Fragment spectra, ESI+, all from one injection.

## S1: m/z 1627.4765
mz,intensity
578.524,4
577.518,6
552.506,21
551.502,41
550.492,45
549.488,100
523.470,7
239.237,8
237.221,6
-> The ion is C102H196NO12+. Another ion of the same compound would help confirm this. Some main peaks are unassigned, so the spectrum may be mixed. RT 25.5 min. Collision energy 30.

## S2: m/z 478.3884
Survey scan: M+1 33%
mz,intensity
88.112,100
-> Best ion formula, uncertain: C29H52NO4+. Confidence 0.81. RT 25.7 min. Collision energy 30.
Annotated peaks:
- m/z 88.112 C5H14N+

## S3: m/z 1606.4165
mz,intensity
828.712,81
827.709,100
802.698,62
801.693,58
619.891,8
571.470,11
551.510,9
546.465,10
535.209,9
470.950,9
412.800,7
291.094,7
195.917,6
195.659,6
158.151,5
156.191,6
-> Best ion formula, uncertain: C102H189O12+. Another ion of the same compound would help confirm this. Some main peaks are unassigned, so the spectrum may be mixed. RT 25.6 min. Collision energy 30.

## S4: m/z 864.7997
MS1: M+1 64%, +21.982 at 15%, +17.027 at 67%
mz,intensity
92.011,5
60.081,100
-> Best ion formula, uncertain: C54H106NO6+. Confidence 0.68. RT 25.6 min. Collision energy 30.

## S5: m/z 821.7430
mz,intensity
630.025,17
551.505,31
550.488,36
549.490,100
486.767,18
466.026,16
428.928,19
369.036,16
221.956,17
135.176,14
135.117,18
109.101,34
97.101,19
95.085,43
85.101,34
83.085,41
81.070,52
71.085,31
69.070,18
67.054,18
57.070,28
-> Best ion formula, uncertain: C51H98NO6+. The selected precursor is its M+1 isotope peak. Confidence 0.89. RT 25.6 min. Collision energy 30.

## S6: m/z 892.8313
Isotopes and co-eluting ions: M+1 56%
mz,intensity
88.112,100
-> Best ion formula, uncertain: C56H110NO6+. This scan alone may not settle the call. Confidence 0.82. RT 25.6 min. Collision energy 30.

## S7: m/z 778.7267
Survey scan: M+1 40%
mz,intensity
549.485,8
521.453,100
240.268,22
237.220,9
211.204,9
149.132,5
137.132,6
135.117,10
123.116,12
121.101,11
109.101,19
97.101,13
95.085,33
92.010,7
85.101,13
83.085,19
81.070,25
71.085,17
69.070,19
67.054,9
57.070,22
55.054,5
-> Best ion formula, uncertain: C49H96NO5+. Likely class: Glycerolipids. Confidence 0.83. RT 25.7 min. Collision energy 30.
Annotated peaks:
- m/z 55.054 C4H7+
- m/z 57.070 C4H9+
- m/z 67.054 C5H7+
- m/z 69.070 C5H9+
- m/z 71.085 C5H11+
- m/z 81.070 C6H9+
- m/z 83.085 C6H11+
- m/z 85.101 C6H13+
- m/z 95.085 C7H11+
- m/z 97.101 C7H13+
- m/z 109.101 C8H13+
- m/z 121.101 C9H13+
- m/z 123.116 C9H15+
- m/z 135.117 C10H15+
- m/z 137.132 C10H17+
- m/z 149.132 C11H17+
- m/z 211.204 C14H27O+
- m/z 237.220 C16H29O+
- m/z 240.268 C16H34N+
- m/z 549.485 C35H65O4+

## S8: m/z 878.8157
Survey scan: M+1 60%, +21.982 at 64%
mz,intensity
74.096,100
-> Best ion formula, uncertain: C55H108NO6+. Confidence 0.84. RT 25.6 min. Collision energy 30.

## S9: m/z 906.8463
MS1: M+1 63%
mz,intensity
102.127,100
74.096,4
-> Best ion formula, uncertain: C57H112NO6+. Likely class: Glycerolipids. Confidence 0.84. RT 25.5 min. Collision energy 30.

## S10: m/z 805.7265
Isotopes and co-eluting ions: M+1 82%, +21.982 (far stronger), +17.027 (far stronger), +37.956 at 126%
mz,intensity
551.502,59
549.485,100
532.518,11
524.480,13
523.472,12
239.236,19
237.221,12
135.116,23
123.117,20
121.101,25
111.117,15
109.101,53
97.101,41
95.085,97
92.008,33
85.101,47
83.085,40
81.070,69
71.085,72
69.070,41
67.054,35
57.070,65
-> Best ion formula, uncertain: C51H97O6+. RT 25.5 min. Collision energy 30.
Annotated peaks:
- m/z 57.070 C4H9+
- m/z 67.054 C5H7+
- m/z 69.070 C5H9+
- m/z 71.085 C5H11+
- m/z 81.070 C6H9+
- m/z 83.085 C6H11+
- m/z 85.101 C6H13+
- m/z 95.085 C7H11+
- m/z 97.101 C7H13+
- m/z 109.101 C8H13+
- m/z 111.117 C8H15+
- m/z 121.101 C9H13+
- m/z 123.117 C9H15+
- m/z 135.116 C10H15+
- m/z 237.221 C16H29O+
- m/z 239.236 C16H31O+
- m/z 523.472 C33H63O4+
- m/z 549.485 C35H65O4+
- m/z 551.502 C35H67O4+

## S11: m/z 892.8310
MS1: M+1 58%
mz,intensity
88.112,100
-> Best ion formula, uncertain: C56H110NO6+. This scan alone may not settle the call. Confidence 0.82. RT 25.5 min. Collision energy 30.

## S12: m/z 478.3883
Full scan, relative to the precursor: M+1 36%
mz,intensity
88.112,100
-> The ion is C29H52NO4+. Likely class: Steroids and steroid derivatives. This scan alone may not settle the call. Confidence 0.91. RT 25.6 min. Collision energy 30.
Annotated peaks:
- m/z 88.112 C5H14N+

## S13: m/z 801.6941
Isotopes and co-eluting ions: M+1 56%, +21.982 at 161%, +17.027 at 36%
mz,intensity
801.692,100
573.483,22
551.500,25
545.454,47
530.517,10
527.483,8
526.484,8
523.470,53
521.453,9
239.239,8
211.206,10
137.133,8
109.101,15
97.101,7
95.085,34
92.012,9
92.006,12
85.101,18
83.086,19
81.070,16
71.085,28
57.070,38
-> Best ion formula, uncertain: C49H94NaO6+. RT 25.6 min. Collision energy 30.
Annotated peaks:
- m/z 57.070 C4H9+
- m/z 71.085 C5H11+
- m/z 81.070 C6H9+
- m/z 83.086 C6H11+
- m/z 85.101 C6H13+
- m/z 95.085 C7H11+
- m/z 97.101 C7H13+
- m/z 109.101 C8H13+
- m/z 137.133 C10H17+
- m/z 211.206 C14H27O+
- m/z 521.453 C31H62NaO4+
- m/z 523.470 C33H63O4+
- m/z 545.454 C33H62NaO4+
- m/z 551.500 C33H68NaO4+
- m/z 573.483 C35H66NaO4+
- m/z 801.692 C49H94NaO6+ (precursor)

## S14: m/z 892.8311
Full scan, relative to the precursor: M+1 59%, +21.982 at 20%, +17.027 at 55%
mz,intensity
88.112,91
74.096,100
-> Best ion formula, uncertain: C56H110NO6+. Likely class: Glycerolipids. Confidence 0.84. RT 25.8 min. Collision energy 30.

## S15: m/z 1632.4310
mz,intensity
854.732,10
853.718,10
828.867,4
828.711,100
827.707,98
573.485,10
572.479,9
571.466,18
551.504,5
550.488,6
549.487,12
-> The ion is C102H192NaO12+. Another ion of the same compound would help confirm this. Some main peaks are unassigned, so the spectrum may be mixed. RT 25.6 min. Collision energy 30.

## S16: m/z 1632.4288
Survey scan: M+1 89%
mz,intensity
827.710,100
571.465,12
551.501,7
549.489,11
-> The ion is C102H192NaO12+. Another ion of the same compound would help confirm this. Some main peaks are unassigned, so the spectrum may be mixed. RT 25.5 min. Collision energy 30.

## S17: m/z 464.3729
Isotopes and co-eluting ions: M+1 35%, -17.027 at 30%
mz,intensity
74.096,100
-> Best ion formula, uncertain: C28H50NO4+. Confidence 0.78. RT 25.7 min. Collision energy 30.
Annotated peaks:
- m/z 74.096 C4H12N+

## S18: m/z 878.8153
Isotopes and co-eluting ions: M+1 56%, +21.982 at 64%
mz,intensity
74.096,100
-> Best ion formula, uncertain: C55H108NO6+. Confidence 0.84. RT 25.5 min. Collision energy 30.

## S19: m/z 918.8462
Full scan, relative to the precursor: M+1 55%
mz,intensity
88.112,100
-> Best ion formula, uncertain: C58H112NO6+. Likely class: Glycerolipids. This scan alone may not settle the call. Confidence 0.87. RT 25.6 min. Collision energy 30.

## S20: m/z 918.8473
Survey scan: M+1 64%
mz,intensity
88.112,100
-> Best ion formula, uncertain: C58H112NO6+. Likely class: Glycerolipids. This scan alone may not settle the call. Confidence 0.87. RT 25.5 min. Collision energy 30.

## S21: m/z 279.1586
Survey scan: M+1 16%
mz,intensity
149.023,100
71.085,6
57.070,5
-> Tentatively MEHP, CCCCC(CC)COC(=O)c1ccccc1C(=O)O (C16H22O4, [M+H]+). Likely class: Benzene and substituted derivatives. Confidence 0.66. RT 25.8 min. Collision energy 30.
Annotated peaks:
- m/z 57.070 C4H9+
- m/z 71.085 C5H11+
- m/z 149.023 C8H5O3+
Candidates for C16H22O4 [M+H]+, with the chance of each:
- MEHP, CCCCC(CC)COC(=O)c1ccccc1C(=O)O, p=0.66
- Octyl hydrogen phthalate, CCCCCCCCOC(=O)c1ccccc1C(=O)O, p=0.04
- not listed, p=0.30

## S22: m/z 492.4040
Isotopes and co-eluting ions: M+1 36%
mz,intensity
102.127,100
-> Best ion formula, uncertain: C30H54NO4+. Confidence 0.81. RT 25.7 min. Collision energy 30.

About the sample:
Source: Mus musculus
Acquired on: Thermo Q Exactive Orbitrap
Time: 96 h
Genotype: Bckdha knockout
Treatment: iso-FA 16:0[D7] tracer
Dose: 100 uM
Material: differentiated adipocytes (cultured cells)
Cobalamin: 500 nM
Strain: 3T3-L1
Project: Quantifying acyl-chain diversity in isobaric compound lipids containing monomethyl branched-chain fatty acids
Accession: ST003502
